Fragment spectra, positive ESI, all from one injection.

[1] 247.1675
107.0607[2109] = C6H7N2+ (loss of C6H12N4)
107.9689[626]
123.0806[522]
124.0880[10000] = C6H10N3+ (loss of C6H9N3)
148.0849[1512]
189.1146[693] = C10H13N4+ (loss of C2H6N2)
Annotation: Tentative composition C12H19N6+. (p = 0.74). RT 6.8 min.

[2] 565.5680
107.9667[651]
132.9885[424]
184.8942[714]
204.9175[714]
276.9282[367]
281.2948[2347]
282.2807[9443] = C18H36NO+
283.2846[1458]
284.8126[409]
299.3055[1603]
300.3074[357]
309.3274[1458] = C20H41N2+
310.3124[10000] = C20H40NO+
311.3131[1815]
318.9222[615]
319.9289[414]
327.3372[1996]
328.3408[346]
530.8873[507]
547.9059[750]
562.4609[414]
563.3174[403]
563.3890[439]
563.9256[378]
565.5682[837] = precursor
Annotation: Tentative composition C36H73N2O2+. The call may need more than this one scan. (p = 0.83). RT 7.2 min.
Structure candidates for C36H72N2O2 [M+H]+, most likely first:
N-[2-(hexadecanoylamino)ethyl]octadecanamide, CCCCCCCCCCCCCCCCCC(=O)NCCNC(=O)CCCCCCCCCCCCCCC: 11%
CCCCCCCCCCCCCCCC(=O)NCCN(CC)C(=O)CCCCCCCCCCCCCCC (in silico): 5%
none of these: 84%

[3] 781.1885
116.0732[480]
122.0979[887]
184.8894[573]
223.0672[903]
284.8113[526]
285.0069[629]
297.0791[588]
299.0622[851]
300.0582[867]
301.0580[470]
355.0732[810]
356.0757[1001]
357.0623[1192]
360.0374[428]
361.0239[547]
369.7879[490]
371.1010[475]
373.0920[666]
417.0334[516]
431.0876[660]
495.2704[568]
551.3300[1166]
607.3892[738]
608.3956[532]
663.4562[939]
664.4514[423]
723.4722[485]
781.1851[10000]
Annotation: Reads as siloxane background ion. A better scan would help confirm this. (p = 0.93). RT 7.2 min.

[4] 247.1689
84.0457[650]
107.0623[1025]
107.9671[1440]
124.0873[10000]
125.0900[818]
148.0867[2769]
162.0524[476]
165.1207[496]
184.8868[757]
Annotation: The ion at 124.0873 would be the monomer if this is a proton-bound dimer. Low-mass fragments fit 124.0873 C6H10N3+. RT 7.4 min.

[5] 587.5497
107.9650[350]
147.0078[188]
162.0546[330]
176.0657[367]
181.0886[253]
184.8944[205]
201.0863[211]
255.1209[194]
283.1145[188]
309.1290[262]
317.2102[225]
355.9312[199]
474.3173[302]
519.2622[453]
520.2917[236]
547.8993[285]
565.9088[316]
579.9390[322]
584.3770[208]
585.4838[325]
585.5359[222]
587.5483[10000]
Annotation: Reads as inorganic or metal-containing ion. A better scan would help confirm this. (p = 0.78). RT 7.8 min.

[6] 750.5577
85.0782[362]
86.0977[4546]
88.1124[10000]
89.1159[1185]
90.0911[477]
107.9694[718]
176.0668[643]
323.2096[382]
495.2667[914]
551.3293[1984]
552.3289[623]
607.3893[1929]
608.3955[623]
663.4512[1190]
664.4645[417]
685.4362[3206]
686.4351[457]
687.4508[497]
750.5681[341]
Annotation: Low-mass fragments fit 88.1124 C5H14N+, 86.0977 C5H12N+. RT 8.2 min.

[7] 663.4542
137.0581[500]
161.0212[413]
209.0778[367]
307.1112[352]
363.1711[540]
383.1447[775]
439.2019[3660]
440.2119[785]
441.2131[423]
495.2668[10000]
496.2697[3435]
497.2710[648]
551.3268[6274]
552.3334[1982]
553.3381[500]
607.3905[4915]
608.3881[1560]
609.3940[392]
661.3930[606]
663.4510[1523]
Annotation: The ion is C42H64O4P+. A better scan would help confirm this. RT 8.3 min.

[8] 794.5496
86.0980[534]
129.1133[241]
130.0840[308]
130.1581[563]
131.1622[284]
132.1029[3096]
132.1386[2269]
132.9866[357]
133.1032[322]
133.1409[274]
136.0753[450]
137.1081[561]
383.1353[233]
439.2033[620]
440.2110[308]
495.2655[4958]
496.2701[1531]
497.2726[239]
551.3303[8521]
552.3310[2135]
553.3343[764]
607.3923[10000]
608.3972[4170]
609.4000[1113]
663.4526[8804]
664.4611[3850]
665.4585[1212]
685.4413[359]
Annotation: Low-mass fragments fit 137.1081 C8H13N2+, 132.1386 C7H18NO+, 132.1029 C6H14NO2+. RT 8.4 min.

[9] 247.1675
80.9490[333]
104.9941[330]
107.0613[1042] = C6H7N2+ (loss of C6H12N4)
107.9684[403]
124.0872[10000] = C6H10N3+ (loss of C6H9N3)
125.0894[320]
148.0876[2639] = C8H10N3+ (loss of C4H9N3)
149.0874[363]
165.1143[818] = C8H13N4+ (loss of C4H6N2)
184.8888[689]
Annotation: Tentative composition C12H19N6+. (p = 0.74). RT 9.2 min.

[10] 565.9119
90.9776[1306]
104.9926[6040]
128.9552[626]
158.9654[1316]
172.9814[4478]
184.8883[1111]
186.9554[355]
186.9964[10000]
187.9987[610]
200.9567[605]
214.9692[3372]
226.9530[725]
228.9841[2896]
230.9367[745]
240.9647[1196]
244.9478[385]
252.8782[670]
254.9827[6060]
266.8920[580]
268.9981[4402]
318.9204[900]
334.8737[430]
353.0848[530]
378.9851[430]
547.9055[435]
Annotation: Reads as inorganic or metal-containing ion. (p = 0.80). RT 9.3 min.

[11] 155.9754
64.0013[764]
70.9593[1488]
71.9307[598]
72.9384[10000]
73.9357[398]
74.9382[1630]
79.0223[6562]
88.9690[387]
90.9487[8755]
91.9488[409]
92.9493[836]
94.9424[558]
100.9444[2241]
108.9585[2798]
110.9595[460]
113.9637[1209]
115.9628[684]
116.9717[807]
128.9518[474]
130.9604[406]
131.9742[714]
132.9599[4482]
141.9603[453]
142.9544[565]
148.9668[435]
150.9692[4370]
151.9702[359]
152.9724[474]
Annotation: Reads as inorganic or metal-containing ion. (p = 0.80). RT 9.5 min.

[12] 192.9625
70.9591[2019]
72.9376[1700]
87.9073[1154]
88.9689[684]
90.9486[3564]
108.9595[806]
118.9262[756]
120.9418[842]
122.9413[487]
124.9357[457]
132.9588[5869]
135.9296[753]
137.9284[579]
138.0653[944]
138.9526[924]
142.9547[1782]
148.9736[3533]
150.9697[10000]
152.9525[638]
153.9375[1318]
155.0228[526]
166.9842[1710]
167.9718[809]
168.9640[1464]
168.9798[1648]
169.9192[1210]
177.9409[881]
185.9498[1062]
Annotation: Reads as inorganic or metal-containing ion. (p = 0.80). RT 9.6 min.

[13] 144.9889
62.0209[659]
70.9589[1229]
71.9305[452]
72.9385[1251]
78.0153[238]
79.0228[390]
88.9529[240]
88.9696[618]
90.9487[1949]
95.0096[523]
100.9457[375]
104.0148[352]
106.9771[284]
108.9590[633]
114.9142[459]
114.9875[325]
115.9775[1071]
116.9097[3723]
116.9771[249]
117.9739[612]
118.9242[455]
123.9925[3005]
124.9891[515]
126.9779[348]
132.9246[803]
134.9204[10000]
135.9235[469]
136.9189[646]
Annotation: Reads as inorganic or metal-containing ion. (p = 0.80). RT 9.6 min.

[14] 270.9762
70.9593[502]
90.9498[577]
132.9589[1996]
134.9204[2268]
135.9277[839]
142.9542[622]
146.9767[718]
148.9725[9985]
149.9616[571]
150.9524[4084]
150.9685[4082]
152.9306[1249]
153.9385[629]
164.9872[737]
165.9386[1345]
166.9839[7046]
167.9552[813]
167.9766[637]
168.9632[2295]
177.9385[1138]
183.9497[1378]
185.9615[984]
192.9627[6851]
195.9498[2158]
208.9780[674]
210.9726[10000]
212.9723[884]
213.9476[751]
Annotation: Reads as inorganic or metal-containing ion. (p = 0.80). RT 9.6 min.

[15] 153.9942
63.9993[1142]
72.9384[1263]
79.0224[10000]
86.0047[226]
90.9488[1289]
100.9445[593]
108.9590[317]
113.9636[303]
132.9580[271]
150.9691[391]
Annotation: Reads as inorganic or metal-containing ion. (p = 0.80). RT 9.6 min.

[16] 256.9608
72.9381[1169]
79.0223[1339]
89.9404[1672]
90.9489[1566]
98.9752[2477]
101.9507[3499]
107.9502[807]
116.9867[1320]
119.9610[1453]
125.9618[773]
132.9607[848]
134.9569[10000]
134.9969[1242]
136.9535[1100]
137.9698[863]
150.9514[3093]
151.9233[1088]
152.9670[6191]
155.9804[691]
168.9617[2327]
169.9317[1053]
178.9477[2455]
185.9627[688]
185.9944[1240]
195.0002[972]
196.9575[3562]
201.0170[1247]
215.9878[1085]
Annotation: Reads as inorganic or metal-containing ion. (p = 0.80). RT 9.7 min.

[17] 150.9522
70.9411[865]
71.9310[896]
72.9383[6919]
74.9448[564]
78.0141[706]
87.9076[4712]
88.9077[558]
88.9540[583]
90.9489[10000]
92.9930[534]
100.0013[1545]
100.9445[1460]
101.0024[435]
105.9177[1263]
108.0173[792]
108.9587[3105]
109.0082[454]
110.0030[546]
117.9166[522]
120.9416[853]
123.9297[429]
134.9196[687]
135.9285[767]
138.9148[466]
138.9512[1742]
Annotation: Reads as inorganic or metal-containing ion. (p = 0.80). RT 9.8 min.

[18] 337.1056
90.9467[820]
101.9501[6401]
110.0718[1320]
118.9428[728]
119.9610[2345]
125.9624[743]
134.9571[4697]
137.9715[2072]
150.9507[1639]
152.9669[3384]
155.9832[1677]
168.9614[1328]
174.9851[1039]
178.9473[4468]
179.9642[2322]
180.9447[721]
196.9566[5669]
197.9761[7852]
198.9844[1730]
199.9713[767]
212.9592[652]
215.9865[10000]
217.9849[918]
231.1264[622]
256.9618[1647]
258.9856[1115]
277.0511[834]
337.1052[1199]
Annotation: Low-mass fragments fit 110.0718 C5H8N3+. RT 10.0 min.

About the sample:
Organism: Bacteroides thetaiotaomicron
Acquired on: impact HD
Study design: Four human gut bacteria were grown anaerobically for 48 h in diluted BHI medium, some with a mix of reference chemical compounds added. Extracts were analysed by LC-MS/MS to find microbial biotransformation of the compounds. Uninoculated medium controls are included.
Preparation in this study: Anaerobic culture in diluted BHI, 48 h; extraction with 50% methanol-water; UltiMate 3000 UPLC, Kinetex C18 column (50x2.1 mm, 1.7 um), Bruker Maxis Impact Q-TOF, ESI positive mode.
This injection: treatment: no compound mix (control); extract: methanol-water (1:1); medium: diluted BHI; time: 48 h; setting: anaerobic; strain: VPI-5482; material: bacterial culture
Project: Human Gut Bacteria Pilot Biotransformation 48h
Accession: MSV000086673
